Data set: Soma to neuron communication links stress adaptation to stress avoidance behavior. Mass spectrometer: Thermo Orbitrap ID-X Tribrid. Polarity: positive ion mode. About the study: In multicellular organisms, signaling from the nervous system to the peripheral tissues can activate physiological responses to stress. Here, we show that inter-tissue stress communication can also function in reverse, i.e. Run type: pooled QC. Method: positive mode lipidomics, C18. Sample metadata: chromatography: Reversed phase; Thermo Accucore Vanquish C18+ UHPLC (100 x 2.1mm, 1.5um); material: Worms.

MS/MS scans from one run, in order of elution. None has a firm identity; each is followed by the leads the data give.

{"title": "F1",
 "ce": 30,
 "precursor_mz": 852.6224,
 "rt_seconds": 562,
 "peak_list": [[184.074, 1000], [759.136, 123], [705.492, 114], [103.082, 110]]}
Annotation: Best ion formula, uncertain: C47H87N3O8P+. Another ion of the same compound would help confirm this. Confidence 0.81.
Peak formulas, by exact mass: 184.074 C5H15NO4P+

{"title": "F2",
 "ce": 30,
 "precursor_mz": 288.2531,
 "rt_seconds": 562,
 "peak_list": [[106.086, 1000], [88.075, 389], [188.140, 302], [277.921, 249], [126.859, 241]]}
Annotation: Ion C16H34NO3+, likely [M+H]+ of C16H33NO3; structure open. Confidence 0.85. The spectrum may be mixed.
Peak formulas, by exact mass: 88.075 C4H10NO+; 106.086 C4H12NO2+
Possible structures for C16H33NO3 [M+H]+ (probability): Lauryl diethanolamide, CCCCCCCCCCCC(=O)N(CCO)CCO (0.32); other (0.68)

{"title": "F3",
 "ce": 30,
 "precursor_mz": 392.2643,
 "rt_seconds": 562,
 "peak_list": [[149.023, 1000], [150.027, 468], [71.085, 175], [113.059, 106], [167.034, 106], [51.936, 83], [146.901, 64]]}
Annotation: Best ion formula, uncertain: C19H38NO7+. The call may need more than this one scan. Confidence 0.64. The spectrum may be mixed.
Peak formulas, by exact mass: 71.085 C5H11+; 113.059 C6H9O2+; 149.023 C8H5O3+; 167.034 C8H7O4+

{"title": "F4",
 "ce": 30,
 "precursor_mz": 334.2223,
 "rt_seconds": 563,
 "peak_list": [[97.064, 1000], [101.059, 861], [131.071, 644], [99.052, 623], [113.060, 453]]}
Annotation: Best ion formula, uncertain: C16H32NO6+. Confidence 0.73. The spectrum may be mixed.
Peak formulas, by exact mass: 97.064 C6H9O+; 101.059 C5H9O2+; 113.060 C6H9O2+; 131.071 C6H11O3+

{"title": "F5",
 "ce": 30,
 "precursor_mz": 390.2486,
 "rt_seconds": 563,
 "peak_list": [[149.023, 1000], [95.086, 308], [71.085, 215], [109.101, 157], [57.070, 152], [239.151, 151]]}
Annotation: By mass alone: 109.101 C8H13+, 95.086 C7H11+, 71.085 C5H11+, 57.070 C4H9+.

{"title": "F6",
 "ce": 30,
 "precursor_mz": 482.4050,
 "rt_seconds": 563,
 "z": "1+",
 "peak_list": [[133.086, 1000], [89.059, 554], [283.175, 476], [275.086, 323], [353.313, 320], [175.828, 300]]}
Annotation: Ion C25H56NO7+, likely [M+NH4]+ of C25H52O7; structure open. Likely class: Organooxygen compounds. A better scan would help confirm this. Confidence 0.92. The spectrum may be mixed.
Peak formulas, by exact mass: 283.175 C12H27O7+
Possible structures for C25H52O7 [M+NH4]+ (probability): CCCCCCCCCCCCCOCCOCCOCCOCCOCCOCCO (0.30); CCCCCCCCCCCC(C)OCCOCCOCCOCCOCCOCCO (in silico) (0.04); CC(C)CCCCCCCCCCOCCOCCOCCOCCOCCOCCO (0.03); other (0.63)

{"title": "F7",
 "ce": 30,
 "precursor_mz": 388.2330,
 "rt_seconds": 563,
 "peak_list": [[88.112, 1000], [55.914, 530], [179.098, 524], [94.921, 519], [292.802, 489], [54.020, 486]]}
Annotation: Best ion formula, uncertain: C19H34NO7+. Another ion of the same compound would help confirm this. Some main peaks are unassigned, so the spectrum may be mixed.

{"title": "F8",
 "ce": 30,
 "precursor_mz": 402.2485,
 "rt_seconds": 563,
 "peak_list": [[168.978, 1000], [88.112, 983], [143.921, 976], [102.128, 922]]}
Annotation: Best ion formula, uncertain: C20H36NO7+. Another ion of the same compound would help confirm this.

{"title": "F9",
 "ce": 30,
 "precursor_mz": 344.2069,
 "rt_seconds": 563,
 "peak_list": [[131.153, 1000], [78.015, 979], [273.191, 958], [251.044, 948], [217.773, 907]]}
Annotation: Best ion formula, uncertain: C17H30NO6+. Another ion of the same compound would help confirm this. Some main peaks are unassigned, so the spectrum may be mixed. The spectrum may be mixed.

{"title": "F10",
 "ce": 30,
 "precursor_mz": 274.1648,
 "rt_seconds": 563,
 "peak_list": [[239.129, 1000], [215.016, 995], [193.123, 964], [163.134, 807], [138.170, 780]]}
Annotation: Ion formula C13H24NO5+; adduct and structure open. A better scan would help confirm this.

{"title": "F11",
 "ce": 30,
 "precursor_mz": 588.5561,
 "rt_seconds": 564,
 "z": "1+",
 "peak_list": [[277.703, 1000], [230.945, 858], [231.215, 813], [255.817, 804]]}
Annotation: Likely inorganic or metal-containing ion. Confidence 0.65.

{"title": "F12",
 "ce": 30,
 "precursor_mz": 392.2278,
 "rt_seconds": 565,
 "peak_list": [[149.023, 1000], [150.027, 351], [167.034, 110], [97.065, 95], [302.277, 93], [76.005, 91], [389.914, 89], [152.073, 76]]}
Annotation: Tentatively CCC=CCC1C(CC(=O)O)CCC1OC1OC(CO)C(O)C(O)C1O or a related isomer (C18H30O8, [M+NH4]+). The call may need more than this one scan. Confidence 0.51. The spectrum may be mixed.
Peak formulas, by exact mass: 97.065 C6H9O+; 149.023 C8H5O3+; 167.034 C8H7O4+
Possible structures for C18H30O8 [M+NH4]+ (probability): CCC=CCC1C(CC(=O)O)CCC1OC1OC(CO)C(O)C(O)C1O (0.27); CCC=CCC1CCC(OC2OC(CO)C(O)C(O)C2O)C1CC(=O)O (0.04); other (0.69)

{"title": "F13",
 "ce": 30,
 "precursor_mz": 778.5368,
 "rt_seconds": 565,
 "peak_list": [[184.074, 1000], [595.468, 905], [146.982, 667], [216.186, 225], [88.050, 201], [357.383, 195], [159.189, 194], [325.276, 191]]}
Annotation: Ion C44H77NO8P+, likely [M+H]+ of C44H76NO8P; structure open. Likely class: Glycerophospholipids. Confidence 0.80.
Peak formulas, by exact mass: 184.074 C5H15NO4P+; 216.186 C16H24+•; 325.276 C23H35N+•; 595.468 C32H68O7P+

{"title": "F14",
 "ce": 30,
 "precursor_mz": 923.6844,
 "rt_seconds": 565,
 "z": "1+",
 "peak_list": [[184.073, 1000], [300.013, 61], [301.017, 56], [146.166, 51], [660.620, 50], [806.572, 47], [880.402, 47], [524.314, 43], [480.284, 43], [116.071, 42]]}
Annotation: Tentatively the lipid PC 44:6;O (C52H92NO9P, [M+NH4]+). Confidence 0.63.
Peak formulas, by exact mass: 116.071 C5H10NO2+; 184.073 C5H15NO4P+; 524.314 C28H47NO6P+

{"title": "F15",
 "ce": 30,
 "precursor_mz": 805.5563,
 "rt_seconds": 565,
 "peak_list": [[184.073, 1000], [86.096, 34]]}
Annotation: Probably PC 38:7, C46H78NO8P, as [M+H]+. The selected precursor is its M+1 isotope peak. Confidence 0.88. The spectrum may be mixed.

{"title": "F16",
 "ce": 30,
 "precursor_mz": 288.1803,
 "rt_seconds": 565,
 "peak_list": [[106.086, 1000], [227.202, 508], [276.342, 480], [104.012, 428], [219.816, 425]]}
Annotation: Best ion formula, uncertain: C14H26NO5+. A better scan would help confirm this. Confidence 0.79. The spectrum may be mixed.
Peak formulas, by exact mass: 106.086 C4H12NO2+

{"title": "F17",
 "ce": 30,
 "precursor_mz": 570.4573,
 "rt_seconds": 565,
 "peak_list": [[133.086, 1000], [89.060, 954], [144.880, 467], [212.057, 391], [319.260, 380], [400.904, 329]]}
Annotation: Ion C29H64NO9+, likely [M+NH4]+ of C29H60O9; structure open. Likely class: Organooxygen compounds. A better scan would help confirm this. Confidence 0.86.
Peak formulas, by exact mass: 89.060 C4H9O2+; 133.086 C6H13O3+
Possible structures for C29H60O9 [M+NH4]+ (probability): CCCCCCCCCCCCCOCCOCCOCCOCCOCCOCCOCCOCCO (0.29); CC(C)CCCCCCCCCCOCCOCCOCCOCCOCCOCCOCCOCCO (0.04); CCCCCCCCCCCCOCC(C)OCCOCCOCCOCCOCCOCCOCCO (0.03); other (0.64)

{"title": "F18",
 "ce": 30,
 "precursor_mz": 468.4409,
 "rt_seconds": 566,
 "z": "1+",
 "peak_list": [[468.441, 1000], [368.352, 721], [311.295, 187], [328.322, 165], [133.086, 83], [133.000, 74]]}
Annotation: Best ion formula, uncertain: C29H58NO3+. A better scan would help confirm this. Confidence 0.87.
Peak formulas, by exact mass: 311.295 C20H39O2+; 368.352 C23H46NO2+; 468.441 C29H58NO3+ (precursor)
Possible structures for C29H57NO3 [M+H]+ (probability): CCCCCCCCCCCCCCCCCC(=O)OCCN1C(C)(C)CC(O)CC1(C)C (0.21); CCCCCCCCCCCCCCCCCCOC(=O)CN1C(C)(C)CC(O)CC1(C)C (0.03); other (0.76)

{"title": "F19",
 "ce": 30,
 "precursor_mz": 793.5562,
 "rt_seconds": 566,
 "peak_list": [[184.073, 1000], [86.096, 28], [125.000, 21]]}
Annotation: Best ion formula, uncertain: C45H79NO8P+.
